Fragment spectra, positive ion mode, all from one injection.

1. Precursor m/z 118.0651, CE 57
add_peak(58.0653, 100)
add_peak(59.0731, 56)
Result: Composition C8H8N+; not identified further. The spectrum may be mixed. RT 7.2 min.

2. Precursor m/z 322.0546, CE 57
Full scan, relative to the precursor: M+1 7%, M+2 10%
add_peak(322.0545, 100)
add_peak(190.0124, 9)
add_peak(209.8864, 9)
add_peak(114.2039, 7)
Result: Composition C10H13KN5O5+; not identified further. Another ion of the same compound would help confirm this. RT 7.2 min.

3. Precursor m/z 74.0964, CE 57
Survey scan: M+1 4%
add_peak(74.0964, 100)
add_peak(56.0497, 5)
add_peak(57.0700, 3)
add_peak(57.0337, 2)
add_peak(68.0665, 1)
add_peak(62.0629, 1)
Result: Composition C4H12N+; not identified further. RT 7.2 min.

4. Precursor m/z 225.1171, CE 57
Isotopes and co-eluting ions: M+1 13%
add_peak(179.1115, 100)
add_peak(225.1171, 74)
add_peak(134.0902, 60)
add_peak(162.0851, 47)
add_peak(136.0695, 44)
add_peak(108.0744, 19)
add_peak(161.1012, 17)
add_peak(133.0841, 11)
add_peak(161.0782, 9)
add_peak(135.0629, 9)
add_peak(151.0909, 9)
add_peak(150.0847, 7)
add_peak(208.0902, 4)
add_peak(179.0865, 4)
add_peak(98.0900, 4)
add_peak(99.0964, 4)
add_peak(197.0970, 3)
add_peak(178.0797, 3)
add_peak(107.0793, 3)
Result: Losses from the precursor: CH2O2 to 179.1115, CH2O2 + H2O to 161.1012. RT 7.2 min.

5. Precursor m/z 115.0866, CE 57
add_peak(70.0652, 100) (C4H8N+ (CH3NO lost))
add_peak(115.0865, 13) (C5H11N2O+ precursor)
add_peak(97.0760, 6) (C5H9N2+ (H2O lost))
Result: Composition C5H11N2O+; not identified further. (p = 1.00). RT 7.2 min.
Ranked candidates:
  30% Ornithine, NCCCC(N)C(=O)O as [M+H-H2O]+
  8% prolinamide, NC(=O)C1CCCN1 as [M+H]+
  62% something else

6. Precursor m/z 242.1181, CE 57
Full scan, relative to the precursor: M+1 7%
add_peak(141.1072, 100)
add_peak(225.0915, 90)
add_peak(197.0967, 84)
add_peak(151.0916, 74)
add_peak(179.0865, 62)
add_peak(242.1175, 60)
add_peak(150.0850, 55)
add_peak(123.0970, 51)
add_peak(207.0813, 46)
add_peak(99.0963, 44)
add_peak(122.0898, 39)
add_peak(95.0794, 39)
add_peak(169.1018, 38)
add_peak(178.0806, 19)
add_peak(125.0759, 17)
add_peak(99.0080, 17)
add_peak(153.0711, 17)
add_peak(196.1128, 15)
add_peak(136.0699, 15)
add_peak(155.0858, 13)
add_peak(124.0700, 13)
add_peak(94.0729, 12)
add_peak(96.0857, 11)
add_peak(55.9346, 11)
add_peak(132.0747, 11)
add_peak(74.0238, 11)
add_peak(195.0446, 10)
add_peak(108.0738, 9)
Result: Losses from the precursor: NH3 to 225.0915, H2O + NH3 to 207.0813, CH3NO to 197.0967, CH2O2 to 196.1128. Small ions: 155.0858 C12H11+. RT 7.2 min.

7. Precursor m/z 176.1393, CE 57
add_peak(118.0862, 100) (C5H12NO2+ (C2H6N2 lost))
add_peak(58.0653, 18) (C3H8N+)
add_peak(59.0730, 9)
Result: Best ion formula, uncertain: C7H18N3O2+. (p = 0.84). RT 7.2 min.

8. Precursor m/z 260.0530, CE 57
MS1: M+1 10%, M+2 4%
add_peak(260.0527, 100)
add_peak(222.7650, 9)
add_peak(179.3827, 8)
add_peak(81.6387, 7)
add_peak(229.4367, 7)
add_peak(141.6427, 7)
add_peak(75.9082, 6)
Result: Composition C8H15KNO6+; not identified further. Another ion of the same compound would help confirm this. RT 7.2 min.

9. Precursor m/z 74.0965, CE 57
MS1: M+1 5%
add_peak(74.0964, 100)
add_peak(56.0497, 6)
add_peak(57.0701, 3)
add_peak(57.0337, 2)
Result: Best ion formula, uncertain: C4H12N+. RT 7.2 min.

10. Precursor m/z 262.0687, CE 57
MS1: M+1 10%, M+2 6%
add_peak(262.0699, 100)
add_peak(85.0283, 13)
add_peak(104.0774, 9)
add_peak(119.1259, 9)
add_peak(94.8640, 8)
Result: Composition C8H17KNO6+; not identified further. Another ion of the same compound would help confirm this. RT 7.2 min.

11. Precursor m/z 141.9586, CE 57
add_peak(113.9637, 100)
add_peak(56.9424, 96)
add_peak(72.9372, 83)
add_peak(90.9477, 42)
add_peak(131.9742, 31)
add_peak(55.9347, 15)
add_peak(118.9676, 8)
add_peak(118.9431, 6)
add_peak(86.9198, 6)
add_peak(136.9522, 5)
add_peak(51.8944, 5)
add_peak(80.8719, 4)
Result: Reads as inorganic or metal-containing ion. (p = 0.80). RT 7.2 min.

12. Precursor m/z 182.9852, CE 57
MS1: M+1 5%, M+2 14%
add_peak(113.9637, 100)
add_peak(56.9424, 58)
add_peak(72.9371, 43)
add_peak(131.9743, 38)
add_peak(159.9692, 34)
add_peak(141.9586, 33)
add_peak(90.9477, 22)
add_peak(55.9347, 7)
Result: Reads as inorganic or metal-containing ion. (p = 0.80). RT 7.3 min.

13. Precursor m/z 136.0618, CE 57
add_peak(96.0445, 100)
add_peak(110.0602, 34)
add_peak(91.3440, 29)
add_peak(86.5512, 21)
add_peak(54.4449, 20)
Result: Composition C5H6N5+; not identified further. This scan alone may not settle the call. Some main peaks are unassigned, so the spectrum may be mixed. RT 7.3 min.

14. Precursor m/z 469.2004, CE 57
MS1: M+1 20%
add_peak(246.0943, 100) (C8H17NNaO6+)
add_peak(219.0119, 15) (C5H8NaO8+)
add_peak(123.8646, 8)
add_peak(119.8816, 7)
add_peak(104.9014, 7)
Result: Ion C16H34N2NaO12+, likely [2M+Na]+ of C8H17NO6; structure open. Class: Organooxygen compounds. Another ion of the same compound would help confirm this. (p = 0.89). RT 7.3 min.

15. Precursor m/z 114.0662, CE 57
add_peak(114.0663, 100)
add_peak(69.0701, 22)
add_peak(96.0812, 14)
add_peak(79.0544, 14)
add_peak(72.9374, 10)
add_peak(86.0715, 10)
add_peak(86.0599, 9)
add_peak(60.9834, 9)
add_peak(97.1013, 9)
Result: Composition C4H8N3O+; not identified further. This scan alone may not settle the call. The spectrum may be mixed. RT 7.3 min.

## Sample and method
Organism or sample type: Homo sapiens; Rickettsia parkeri
MS platform: Thermo Q Exactive HF hybrid Orbitrap
Time: 4 days
Strain: A549
Treatment: Rickettsia parkeri infection
Material: A549 cells
Sample: genotype: Rickettsia parkeri & human
Dataset: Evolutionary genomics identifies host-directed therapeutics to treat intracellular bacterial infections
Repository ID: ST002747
